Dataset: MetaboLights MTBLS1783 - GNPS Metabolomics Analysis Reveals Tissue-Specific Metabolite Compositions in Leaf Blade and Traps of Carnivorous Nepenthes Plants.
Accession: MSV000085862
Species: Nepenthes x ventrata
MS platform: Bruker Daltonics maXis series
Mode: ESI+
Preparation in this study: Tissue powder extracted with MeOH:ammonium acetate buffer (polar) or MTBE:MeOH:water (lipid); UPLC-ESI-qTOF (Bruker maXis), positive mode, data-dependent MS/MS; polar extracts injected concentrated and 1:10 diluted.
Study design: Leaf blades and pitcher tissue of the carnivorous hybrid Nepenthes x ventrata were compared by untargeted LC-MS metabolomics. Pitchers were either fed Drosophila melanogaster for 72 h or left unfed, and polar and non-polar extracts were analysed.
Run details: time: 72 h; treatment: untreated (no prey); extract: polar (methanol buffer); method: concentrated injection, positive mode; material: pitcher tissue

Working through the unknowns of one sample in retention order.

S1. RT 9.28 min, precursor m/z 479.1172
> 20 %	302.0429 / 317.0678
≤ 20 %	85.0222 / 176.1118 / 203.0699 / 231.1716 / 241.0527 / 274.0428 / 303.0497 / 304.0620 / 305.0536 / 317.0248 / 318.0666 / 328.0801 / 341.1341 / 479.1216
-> Composition C22H23O12+; not identified further. This scan alone may not settle the call.

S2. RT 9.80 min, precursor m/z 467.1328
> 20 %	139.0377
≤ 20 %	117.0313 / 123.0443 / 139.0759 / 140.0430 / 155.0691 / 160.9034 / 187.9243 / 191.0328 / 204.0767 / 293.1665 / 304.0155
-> Tentative composition C25H23O9+. This scan alone may not settle the call. Confidence 0.78.
Peak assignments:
- 191.0328 C10H7O4+
- 139.0759 C8H11O2+
- 139.0377 C7H7O3+
- 123.0443 C7H7O2+

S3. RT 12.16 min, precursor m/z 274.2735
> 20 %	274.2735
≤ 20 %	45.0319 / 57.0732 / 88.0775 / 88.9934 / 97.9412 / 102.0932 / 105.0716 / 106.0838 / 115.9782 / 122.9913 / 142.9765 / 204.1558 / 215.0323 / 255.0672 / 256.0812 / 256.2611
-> Tentative composition C16H36NO2+.
